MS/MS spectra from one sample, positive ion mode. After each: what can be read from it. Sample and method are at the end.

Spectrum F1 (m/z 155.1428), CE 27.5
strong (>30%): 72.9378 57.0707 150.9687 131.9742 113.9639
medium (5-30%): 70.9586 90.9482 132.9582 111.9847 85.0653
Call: Ion C10H19O+, likely [M+H]+ of C10H18O; structure open. Much of the strong signal is not assigned to this ion.

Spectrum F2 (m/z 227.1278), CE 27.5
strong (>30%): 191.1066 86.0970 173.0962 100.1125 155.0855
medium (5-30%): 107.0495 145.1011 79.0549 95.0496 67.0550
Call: Neutral losses: 2 H2O to 191.1066, 3 H2O to 173.0962. Low-mass fragments fit 107.0495 C7H7O+, 95.0496 C6H7O+.

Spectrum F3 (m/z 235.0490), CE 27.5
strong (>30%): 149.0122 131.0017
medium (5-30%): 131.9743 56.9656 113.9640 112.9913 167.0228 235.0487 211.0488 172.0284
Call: Reads as calcium adduct ion (CaC7H15O6+).

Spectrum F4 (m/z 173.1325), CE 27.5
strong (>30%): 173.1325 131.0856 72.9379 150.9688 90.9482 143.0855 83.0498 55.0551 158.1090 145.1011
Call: Best ion formula, uncertain: C13H17+. The call may need more than this one scan.

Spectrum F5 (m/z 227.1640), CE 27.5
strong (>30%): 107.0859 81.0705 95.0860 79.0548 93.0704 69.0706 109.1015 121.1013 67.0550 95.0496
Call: Low-mass fragments fit 121.1013 C9H13+, 109.1015 C8H13+, 107.0859 C8H11+, 95.0860 C7H11+, 95.0496 C6H7O+, 93.0704 C7H9+.

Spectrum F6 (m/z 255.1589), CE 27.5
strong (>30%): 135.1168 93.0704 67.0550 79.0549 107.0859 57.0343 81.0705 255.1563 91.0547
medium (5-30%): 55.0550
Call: Ion C14H23O4+, likely [M+H]+ of C14H22O4; structure open.
Peak formulas, by exact mass: 135.1168 = C10H15+ | 107.0859 = C8H11+ | 93.0704 = C7H9+ | 91.0547 = C7H7+ | 81.0705 = C6H9+ | 79.0549 = C6H7+ | 67.0550 = C5H7+ | 57.0343 = C3H5O+ | 55.0550 = C4H7+

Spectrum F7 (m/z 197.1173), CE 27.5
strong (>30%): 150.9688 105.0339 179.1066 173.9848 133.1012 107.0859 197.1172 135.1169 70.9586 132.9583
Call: Ion C11H17O3+, likely [M+H]+ of C11H16O3; structure open.
Peak formulas, by exact mass: 197.1172 = C11H17O3+ (precursor) | 179.1066 = C11H15O2+ | 135.1169 = C10H15+ | 133.1012 = C10H13+ | 107.0859 = C8H11+ | 105.0339 = C7H5O+
Chance of each structure for C11H16O3 [M+H]+: 14% Loliolide, CC1(C)CC(O)CC2(C)OC(=O)C=C12 | 3% 9-ethyl-8-hydroxy-4-oxatricyclo[5.2.1.02,6]decan-3-one, CCC1C(O)C2CC1C1C(=O)OCC21 | 83% none of these

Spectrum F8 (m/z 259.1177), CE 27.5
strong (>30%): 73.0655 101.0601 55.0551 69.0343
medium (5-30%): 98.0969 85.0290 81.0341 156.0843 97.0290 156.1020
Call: Low-mass fragments fit 156.1020 C8H14NO2+, 101.0601 C5H9O2+, 98.0969 C6H12N+, 97.0290 C5H5O2+, 85.0290 C4H5O2+.

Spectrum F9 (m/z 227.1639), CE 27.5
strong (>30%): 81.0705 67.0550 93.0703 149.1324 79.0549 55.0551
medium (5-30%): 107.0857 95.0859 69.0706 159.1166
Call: Ion C13H23O3+, likely [M+H]+ of C13H22O3; structure open. Class: Fatty Acyls.
Peak formulas, by exact mass: 159.1166 = C12H15+ | 149.1324 = C11H17+ | 107.0857 = C8H11+ | 95.0859 = C7H11+ | 93.0703 = C7H9+ | 81.0705 = C6H9+ | 79.0549 = C6H7+ | 69.0706 = C5H9+ | 67.0550 = C5H7+ | 55.0551 = C4H7+

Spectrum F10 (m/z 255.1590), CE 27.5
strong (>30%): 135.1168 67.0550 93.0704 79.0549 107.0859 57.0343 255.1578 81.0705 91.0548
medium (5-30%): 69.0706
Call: Ion C14H23O4+, likely [M+H]+ of C14H22O4; structure open.
Peak formulas, by exact mass: 255.1578 = C14H23O4+ (precursor) | 135.1168 = C10H15+ | 107.0859 = C8H11+ | 93.0704 = C7H9+ | 91.0548 = C7H7+ | 81.0705 = C6H9+ | 79.0549 = C6H7+ | 69.0706 = C5H9+ | 67.0550 = C5H7+ | 57.0343 = C3H5O+

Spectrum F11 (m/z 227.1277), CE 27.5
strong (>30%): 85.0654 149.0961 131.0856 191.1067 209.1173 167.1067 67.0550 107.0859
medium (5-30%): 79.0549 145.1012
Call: Neutral losses: H2O to 209.1173, 2 H2O to 191.1067, C2H4O2 to 167.1067. Low-mass fragments fit 149.0961 C10H13O+, 107.0859 C8H11+.

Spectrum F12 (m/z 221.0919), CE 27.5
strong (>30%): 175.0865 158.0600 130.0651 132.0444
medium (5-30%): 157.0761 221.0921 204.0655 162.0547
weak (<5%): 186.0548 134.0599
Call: Tentatively Oxindolylalanine, NC(CC1C(=O)Nc2ccccc21)C(=O)O (C11H12N2O3, [M+H]+). Class: Indoles and derivatives.
Peak formulas, by exact mass: 221.0921 = C11H13N2O3+ (precursor) | 204.0655 = C11H10NO3+ | 186.0548 = C11H8NO2+ | 175.0865 = C10H11N2O+ | 162.0547 = C9H8NO2+ | 158.0600 = C10H8NO+ | 157.0761 = C10H9N2+ | 134.0599 = C8H8NO+ | 132.0444 = C8H6NO+ | 130.0651 = C9H8N+
Chance of each structure for C11H12N2O3 [M+H]+: 64% Oxindolylalanine, NC(CC1C(=O)Nc2ccccc21)C(=O)O | 4% O=C(O)C1CC2c3ccccc3NOC2N1 | 4% 2-(3-amino-2-oxo-3,4-dihydro-1H-quinolin-4-yl)acetic acid, NC1C(=O)Nc2ccccc2C1CC(=O)O | 3% O=C(O)C1CC2(O)c3ccccc3NC2N1 | 25% none of these

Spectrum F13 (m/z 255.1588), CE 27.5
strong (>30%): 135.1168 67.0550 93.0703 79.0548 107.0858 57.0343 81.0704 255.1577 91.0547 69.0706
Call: Ion C14H23O4+, likely [M+H]+ of C14H22O4; structure open.
Peak formulas, by exact mass: 255.1577 = C14H23O4+ (precursor) | 135.1168 = C10H15+ | 107.0858 = C8H11+ | 93.0703 = C7H9+ | 91.0547 = C7H7+ | 81.0704 = C6H9+ | 79.0548 = C6H7+ | 69.0706 = C5H9+ | 67.0550 = C5H7+ | 57.0343 = C3H5O+

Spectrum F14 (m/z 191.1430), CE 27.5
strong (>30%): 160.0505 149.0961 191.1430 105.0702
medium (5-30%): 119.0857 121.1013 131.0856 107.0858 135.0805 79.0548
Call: Composition C13H19O+; not identified further.
Peak formulas, by exact mass: 191.1430 = C13H19O+ (precursor) | 149.0961 = C10H13O+ | 135.0805 = C9H11O+ | 131.0856 = C10H11+ | 121.1013 = C9H13+ | 119.0857 = C9H11+ | 107.0858 = C8H11+ | 105.0702 = C8H9+ | 79.0548 = C6H7+

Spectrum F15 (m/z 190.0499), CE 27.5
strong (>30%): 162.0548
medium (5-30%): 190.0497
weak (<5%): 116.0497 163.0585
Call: Tentatively Kynurenic acid, O=C(O)c1cc(=O)c2ccccc2[nH]1 (C10H7NO3, [M+H]+).
Peak formulas, by exact mass: 190.0497 = C10H8NO3+ (precursor) | 162.0548 = C9H8NO2+
Chance of each structure for C10H7NO3 [M+H]+: 65% Kynurenic acid, O=C(O)c1cc(=O)c2ccccc2[nH]1 | 5% 8-hydroxy-2-quinolinecarboxylic acid, O=C(O)c1ccc2cccc(O)c2n1 | 30% none of these

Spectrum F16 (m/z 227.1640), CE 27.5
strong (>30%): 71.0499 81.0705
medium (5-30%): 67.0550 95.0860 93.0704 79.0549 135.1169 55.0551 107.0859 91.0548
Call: A weak lead: FA 12:2;O methyl ester, C13H22O3, [M+H]+.
Peak formulas, by exact mass: 135.1169 = C10H15+ | 107.0859 = C8H11+ | 95.0860 = C7H11+ | 93.0704 = C7H9+ | 91.0548 = C7H7+ | 81.0705 = C6H9+ | 79.0549 = C6H7+ | 71.0499 = C4H7O+ | 67.0550 = C5H7+ | 55.0551 = C4H7+

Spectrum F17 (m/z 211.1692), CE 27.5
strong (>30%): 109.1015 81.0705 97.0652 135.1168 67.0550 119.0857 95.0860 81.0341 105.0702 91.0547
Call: Ion C13H23O2+, likely [M+H]+ of C13H22O2; structure open.
Peak formulas, by exact mass: 135.1168 = C10H15+ | 109.1015 = C8H13+ | 105.0702 = C8H9+ | 97.0652 = C6H9O+ | 95.0860 = C7H11+ | 91.0547 = C7H7+ | 81.0705 = C6H9+ | 81.0341 = C5H5O+ | 67.0550 = C5H7+

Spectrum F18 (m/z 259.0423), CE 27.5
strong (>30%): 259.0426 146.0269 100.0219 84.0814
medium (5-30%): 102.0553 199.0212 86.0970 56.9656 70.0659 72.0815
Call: Neutral losses: C2H4O2 to 199.0212.

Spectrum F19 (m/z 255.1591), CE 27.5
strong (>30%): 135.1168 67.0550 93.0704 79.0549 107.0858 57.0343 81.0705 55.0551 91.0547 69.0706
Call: Ion C14H23O4+, likely [M+H]+ of C14H22O4; structure open.
Peak formulas, by exact mass: 135.1168 = C10H15+ | 107.0858 = C8H11+ | 93.0704 = C7H9+ | 91.0547 = C7H7+ | 81.0705 = C6H9+ | 79.0549 = C6H7+ | 69.0706 = C5H9+ | 67.0550 = C5H7+ | 57.0343 = C3H5O+ | 55.0551 = C4H7+

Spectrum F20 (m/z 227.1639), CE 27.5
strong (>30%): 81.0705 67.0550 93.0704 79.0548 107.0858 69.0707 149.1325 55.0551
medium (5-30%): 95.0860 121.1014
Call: Ion C13H23O3+, likely [M+H]+ of C13H22O3; structure open. Class: Fatty Acyls.
Peak formulas, by exact mass: 149.1325 = C11H17+ | 121.1014 = C9H13+ | 107.0858 = C8H11+ | 95.0860 = C7H11+ | 93.0704 = C7H9+ | 81.0705 = C6H9+ | 79.0548 = C6H7+ | 69.0707 = C5H9+ | 67.0550 = C5H7+ | 55.0551 = C4H7+

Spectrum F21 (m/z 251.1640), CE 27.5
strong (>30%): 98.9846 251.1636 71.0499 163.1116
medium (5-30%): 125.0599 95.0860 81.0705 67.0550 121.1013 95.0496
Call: Ion C15H23O3+, likely [M+H]+ of C15H22O3; structure open.
Peak formulas, by exact mass: 251.1636 = C15H23O3+ (precursor) | 163.1116 = C11H15O+ | 125.0599 = C7H9O2+ | 121.1013 = C9H13+ | 95.0860 = C7H11+ | 95.0496 = C6H7O+ | 81.0705 = C6H9+ | 71.0499 = C4H7O+ | 67.0550 = C5H7+

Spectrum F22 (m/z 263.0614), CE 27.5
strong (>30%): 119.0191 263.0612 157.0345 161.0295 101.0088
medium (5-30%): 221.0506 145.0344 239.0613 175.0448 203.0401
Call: Neutral losses: C2H2O to 221.0506, C2H4O2 to 203.0401, C6H10O5 to 101.0088.

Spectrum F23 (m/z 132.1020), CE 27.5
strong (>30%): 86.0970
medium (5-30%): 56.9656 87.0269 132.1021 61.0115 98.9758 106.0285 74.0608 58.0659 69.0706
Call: Ion C6H14NO2+, likely [M+H]+ of C6H13NO2; structure open. Class: Carboxylic acids and derivatives.
Peak formulas, by exact mass: 132.1021 = C6H14NO2+ (precursor) | 86.0970 = C5H12N+ | 74.0608 = C3H8NO+ | 69.0706 = C5H9+ | 58.0659 = C3H8N+
Chance of each structure for C6H13NO2 [M+H]+: 7% Isoleucine, CCC(C)C(N)C(=O)O | 5% Leucine, CC(C)CC(N)C(=O)O | 88% none of these

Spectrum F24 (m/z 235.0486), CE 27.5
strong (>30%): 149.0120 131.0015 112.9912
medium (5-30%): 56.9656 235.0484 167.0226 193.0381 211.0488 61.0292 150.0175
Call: Reads as calcium adduct ion (CaC7H15O6+).

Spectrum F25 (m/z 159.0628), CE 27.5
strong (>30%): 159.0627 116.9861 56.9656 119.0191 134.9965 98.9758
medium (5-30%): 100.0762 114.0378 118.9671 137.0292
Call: Unknown.

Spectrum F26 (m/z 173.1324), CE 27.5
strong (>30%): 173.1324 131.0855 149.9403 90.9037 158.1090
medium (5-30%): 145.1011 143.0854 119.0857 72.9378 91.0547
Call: Best ion formula, uncertain: C13H17+.
Peak formulas, by exact mass: 173.1324 = C13H17+ (precursor) | 158.1090 = C12H14+• | 145.1011 = C11H13+ | 143.0854 = C11H11+ | 131.0855 = C10H11+ | 119.0857 = C9H11+ | 91.0547 = C7H7+
Chance of each structure: 8% 1,1,6-Trimethyl-1,2-dihydronaphthalene, Cc1ccc2c(c1)C=CCC2(C)C as [M+H]+ | 6% 4,6,7-trimethyl-1,2,3,4-tetrahydronaphthalen-1-ol, Cc1cc2c(cc1C)C(O)CCC2C as [M+H-H2O]+ | 86% none of these

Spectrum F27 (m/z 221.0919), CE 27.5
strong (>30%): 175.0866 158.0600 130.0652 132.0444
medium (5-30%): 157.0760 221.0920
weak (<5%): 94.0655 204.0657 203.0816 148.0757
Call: Tentatively Oxindolylalanine, NC(CC1C(=O)Nc2ccccc21)C(=O)O (C11H12N2O3, [M+H]+).
Peak formulas, by exact mass: 221.0920 = C11H13N2O3+ (precursor) | 204.0657 = C11H10NO3+ | 203.0816 = C11H11N2O2+ | 175.0866 = C10H11N2O+ | 158.0600 = C10H8NO+ | 157.0760 = C10H9N2+ | 132.0444 = C8H6NO+ | 130.0652 = C9H8N+ | 94.0655 = C6H8N+
Chance of each structure for C11H12N2O3 [M+H]+: 63% Oxindolylalanine, NC(CC1C(=O)Nc2ccccc21)C(=O)O | 4% O=C(O)C1CC2c3ccccc3NOC2N1 | 4% 2-(3-amino-2-oxo-3,4-dihydro-1H-quinolin-4-yl)acetic acid, NC1C(=O)Nc2ccccc2C1CC(=O)O | 3% O=C(O)C1CC2(O)c3ccccc3NC2N1 | 26% none of these

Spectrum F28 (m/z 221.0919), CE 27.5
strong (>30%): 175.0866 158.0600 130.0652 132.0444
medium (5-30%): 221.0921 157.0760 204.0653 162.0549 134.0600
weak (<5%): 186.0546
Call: Tentatively Oxindolylalanine, NC(CC1C(=O)Nc2ccccc21)C(=O)O (C11H12N2O3, [M+H]+). Class: Indoles and derivatives.
Peak formulas, by exact mass: 221.0921 = C11H13N2O3+ (precursor) | 204.0653 = C11H10NO3+ | 186.0546 = C11H8NO2+ | 175.0866 = C10H11N2O+ | 162.0549 = C9H8NO2+ | 158.0600 = C10H8NO+ | 157.0760 = C10H9N2+ | 134.0600 = C8H8NO+ | 132.0444 = C8H6NO+ | 130.0652 = C9H8N+
Chance of each structure for C11H12N2O3 [M+H]+: 64% Oxindolylalanine, NC(CC1C(=O)Nc2ccccc21)C(=O)O | 4% O=C(O)C1CC2c3ccccc3NOC2N1 | 4% 2-(3-amino-2-oxo-3,4-dihydro-1H-quinolin-4-yl)acetic acid, NC1C(=O)Nc2ccccc2C1CC(=O)O | 3% O=C(O)C1CC2(O)c3ccccc3NC2N1 | 25% none of these

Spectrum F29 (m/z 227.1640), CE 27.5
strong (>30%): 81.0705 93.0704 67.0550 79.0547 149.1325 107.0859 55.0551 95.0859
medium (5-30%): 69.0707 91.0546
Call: Ion C13H23O3+, likely [M+H]+ of C13H22O3; structure open. Class: Fatty Acyls.
Peak formulas, by exact mass: 149.1325 = C11H17+ | 107.0859 = C8H11+ | 95.0859 = C7H11+ | 93.0704 = C7H9+ | 91.0546 = C7H7+ | 81.0705 = C6H9+ | 79.0547 = C6H7+ | 69.0707 = C5H9+ | 67.0550 = C5H7+ | 55.0551 = C4H7+

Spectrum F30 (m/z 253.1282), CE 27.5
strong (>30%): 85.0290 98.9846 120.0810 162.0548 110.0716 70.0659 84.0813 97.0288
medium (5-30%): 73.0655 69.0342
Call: Neutral losses: C6H12O6 to 73.0655. Low-mass fragments fit 120.0810 C8H10N+, 110.0716 C5H8N3+, 84.0813 C5H10N+.

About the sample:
Organism listed for the study: Vachellia farnesiana
Instrument: Q Exactive
Project: Reference metabolome of Vachellia farnesiana, several tissues, redundant spectra removed
